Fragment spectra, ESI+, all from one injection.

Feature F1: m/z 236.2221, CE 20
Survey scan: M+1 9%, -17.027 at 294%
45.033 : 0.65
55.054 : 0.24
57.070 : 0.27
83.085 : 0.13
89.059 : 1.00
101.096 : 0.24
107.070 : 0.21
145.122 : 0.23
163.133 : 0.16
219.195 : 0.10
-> Likely 1-[2-(2-butoxyethoxy)ethoxy]butane, CCCCOCCOCCOCCCC (C12H26O3, [M+NH4]+). Class: Organooxygen compounds. Observed at 13.9 min.
Structure candidates for C12H26O3 [M+NH4]+, most likely first: 1-[2-(2-butoxyethoxy)ethoxy]butane, CCCCOCCOCCOCCCC: 0.74; other: 0.26
Fragment ions: 45.033: C2H5O+; 55.054: C4H7+; 57.070: C4H9+ (piece *CCCC); 83.085: C6H11+; 101.096: C6H13O+ (piece *CCOCCCC); 107.070: C4H11O3+; 163.133: C8H19O3+ (piece *OCCOCCOCCCC); 219.195: C12H27O3+

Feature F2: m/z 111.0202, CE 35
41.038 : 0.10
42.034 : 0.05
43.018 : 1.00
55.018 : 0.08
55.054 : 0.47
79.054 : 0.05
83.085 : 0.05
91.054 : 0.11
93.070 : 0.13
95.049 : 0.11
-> Fragments with one fitting formula: 55.018 C3H3O+, 43.018 C2H3O+. Formula: undetermined. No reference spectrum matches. Observed at 14.0 min.

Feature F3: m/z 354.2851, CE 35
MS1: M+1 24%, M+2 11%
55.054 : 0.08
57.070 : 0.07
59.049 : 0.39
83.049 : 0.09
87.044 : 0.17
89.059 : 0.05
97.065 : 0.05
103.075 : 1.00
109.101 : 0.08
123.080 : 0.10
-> C17H40NO6+; most likely C17H36O6 as [M+NH4]+. No structure assigned. Class: Organooxygen compounds. Observed at 14.0 min.
Structure candidates for C17H36O6 [M+NH4]+, most likely first: CCCCOCCOCCOCOCCOCCOCCCC: 0.42; other: 0.58
Fragment ions: 55.054: C4H7+; 57.070: C4H9+; 59.049: C3H7O+; 83.049: C5H7O+; 87.044: C4H7O2+; 89.059: C4H9O2+; 97.065: C6H9O+; 103.075: C5H11O2+; 109.101: C8H13+; 123.080: C8H11O+

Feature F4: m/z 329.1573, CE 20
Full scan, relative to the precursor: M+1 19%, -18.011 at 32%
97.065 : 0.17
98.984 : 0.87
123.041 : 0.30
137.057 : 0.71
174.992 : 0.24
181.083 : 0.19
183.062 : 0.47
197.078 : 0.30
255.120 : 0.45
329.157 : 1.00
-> C14H26NaO7+; most likely C14H26O7 as [M+Na]+. No structure assigned. This scan alone may not settle the call. Observed at 14.0 min.
Fragment ions: 97.065: C6H9O+; 123.041: C5H8NaO2+; 137.057: C6H10NaO2+; 181.083: C8H14NaO3+; 183.062: C7H12NaO4+; 197.078: C8H14NaO4+; 255.120: C11H20NaO5+; 329.157: C14H26NaO7+ precursor

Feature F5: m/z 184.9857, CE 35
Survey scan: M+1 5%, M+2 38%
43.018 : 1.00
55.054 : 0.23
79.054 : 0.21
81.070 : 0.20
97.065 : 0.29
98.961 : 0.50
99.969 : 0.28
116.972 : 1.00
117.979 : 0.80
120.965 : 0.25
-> Likely inorganic or metal-containing ion. Observed at 14.0 min.

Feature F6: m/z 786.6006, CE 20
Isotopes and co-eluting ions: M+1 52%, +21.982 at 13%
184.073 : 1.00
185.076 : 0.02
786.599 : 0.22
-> Tentative composition C44H85NO8P+. Class: Glycerophospholipids. Observed at 14.1 min.
Fragment ions: 184.073: C5H15NO4P+; 786.599: C44H85NO8P+ precursor

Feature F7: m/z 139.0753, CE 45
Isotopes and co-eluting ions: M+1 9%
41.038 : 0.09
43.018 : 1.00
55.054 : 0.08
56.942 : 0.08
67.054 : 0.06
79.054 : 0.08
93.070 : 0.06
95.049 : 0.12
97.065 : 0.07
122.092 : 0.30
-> C8H11O2+; most likely C8H10O2 as [M+H]+. No structure assigned. Observed at 14.1 min.
Structure candidates for C8H10O2 [M+H]+, most likely first: 2-Acetyl-3,5-dimethylfuran, CC(=O)c1oc(C)cc1C: 0.07; 3-Acetyl-2,5-dimethylfuran, CC(=O)c1cc(C)oc1C: 0.03; 1-(4,5-dimethylfuran-2-yl)ethanone, CC(=O)c1cc(C)c(C)o1: 0.03; other: 0.87
Fragment ions: 41.038: C3H5+; 43.018: C2H3O+; 55.054: C4H7+; 67.054: C5H7+; 79.054: C6H7+; 93.070: C7H9+; 95.049: C6H7O+; 97.065: C6H9O+

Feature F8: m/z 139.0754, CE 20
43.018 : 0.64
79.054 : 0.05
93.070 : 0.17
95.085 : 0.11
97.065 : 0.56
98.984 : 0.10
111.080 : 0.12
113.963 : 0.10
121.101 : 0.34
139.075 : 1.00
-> C8H11O2+; most likely C8H10O2 as [M+H]+. No structure assigned. The spectrum may be mixed. Observed at 14.2 min.
Fragment ions: 43.018: C2H3O+; 79.054: C6H7+; 93.070: C7H9+; 95.085: C7H11+; 97.065: C6H9O+; 111.080: C7H11O+; 139.075: C8H11O2+ precursor

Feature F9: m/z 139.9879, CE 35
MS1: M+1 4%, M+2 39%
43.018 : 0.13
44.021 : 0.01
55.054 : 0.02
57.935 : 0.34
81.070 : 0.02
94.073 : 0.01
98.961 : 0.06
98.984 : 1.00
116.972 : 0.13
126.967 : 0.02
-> Likely inorganic or metal-containing ion. This scan alone may not settle the call. Observed at 14.2 min.

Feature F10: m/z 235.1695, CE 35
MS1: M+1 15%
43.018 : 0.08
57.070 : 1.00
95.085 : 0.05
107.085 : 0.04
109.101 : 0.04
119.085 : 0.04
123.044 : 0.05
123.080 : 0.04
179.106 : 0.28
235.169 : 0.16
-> [M+H]+ of C15H22O2; best candidate, uncertain: 3,5-Ditert-butyl-4-hydroxybenzaldehyde, CC(C)(C)c1cc(C=O)cc(C(C)(C)C)c1O. Observed at 14.2 min.
Structure candidates for C15H22O2 [M+H]+, most likely first: 3,5-Ditert-butyl-4-hydroxybenzaldehyde, CC(C)(C)c1cc(C=O)cc(C(C)(C)C)c1O: 0.51; 3,5-Di-tert-butylsalicylaldehyde, CC(C)(C)c1cc(C=O)c(O)c(C(C)(C)C)c1: 0.12; other: 0.37
Fragment ions: 43.018: C2H3O+; 57.070: C4H9+; 95.085: C7H11+; 123.044: C7H7O2+; 123.080: C8H11O+; 179.106: C11H15O2+; 235.169: C15H23O2+ precursor

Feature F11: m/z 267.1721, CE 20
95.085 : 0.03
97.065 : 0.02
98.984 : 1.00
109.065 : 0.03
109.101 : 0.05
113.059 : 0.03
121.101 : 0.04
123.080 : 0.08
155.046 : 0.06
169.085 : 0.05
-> [M+H]+ of C12H27O4P; best candidate, uncertain: Tributyl phosphate, CCCCOP(=O)(OCCCC)OCCCC. Class: Organic phosphoric acids and derivatives. The spectrum may be mixed. Observed at 14.2 min.
Structure candidates for C12H27O4P [M+H]+, most likely first: Tributyl phosphate, CCCCOP(=O)(OCCCC)OCCCC: 0.66; other: 0.34
Fragment ions: 98.984: H4O4P+; 109.101: C8H13+; 121.101: C9H13+; 123.080: C8H11O+; 155.046: C4H12O4P+

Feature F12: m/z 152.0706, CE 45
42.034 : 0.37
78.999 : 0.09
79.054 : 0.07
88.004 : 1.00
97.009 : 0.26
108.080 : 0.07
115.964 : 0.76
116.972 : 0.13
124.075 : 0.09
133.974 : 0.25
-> Tentative composition C8H10NO2+. Much of the strong signal is not assigned to this ion. Observed at 14.2 min.

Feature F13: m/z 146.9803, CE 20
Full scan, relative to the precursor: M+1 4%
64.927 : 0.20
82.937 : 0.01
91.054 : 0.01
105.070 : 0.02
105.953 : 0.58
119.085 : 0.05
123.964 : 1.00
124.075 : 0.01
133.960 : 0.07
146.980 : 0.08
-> Likely inorganic or metal-containing ion. Observed at 14.2 min.

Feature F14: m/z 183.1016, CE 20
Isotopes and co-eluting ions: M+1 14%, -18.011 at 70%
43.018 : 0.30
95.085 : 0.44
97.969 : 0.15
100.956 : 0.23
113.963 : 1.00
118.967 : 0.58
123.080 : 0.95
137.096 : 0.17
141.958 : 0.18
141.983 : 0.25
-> C10H15O3+; most likely C10H14O3 as [M+H]+. No structure assigned. Much of the strong signal is not assigned to this ion. Observed at 14.3 min.

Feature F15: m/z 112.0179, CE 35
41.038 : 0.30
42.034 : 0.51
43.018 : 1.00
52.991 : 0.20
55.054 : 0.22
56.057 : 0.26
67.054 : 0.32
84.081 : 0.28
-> Formula: undetermined. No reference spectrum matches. Observed at 14.3 min.

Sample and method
Species: Homo sapiens
Acquired on: Thermo Orbitrap Fusion Lumos Tribrid
Treatment: rapamycin (mTOR inhibitor)
Method: reversed-phase positive mode
Material: CAR-T cells
Health: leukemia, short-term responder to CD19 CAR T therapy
Sample metadata: outcome: Short term responders
Title: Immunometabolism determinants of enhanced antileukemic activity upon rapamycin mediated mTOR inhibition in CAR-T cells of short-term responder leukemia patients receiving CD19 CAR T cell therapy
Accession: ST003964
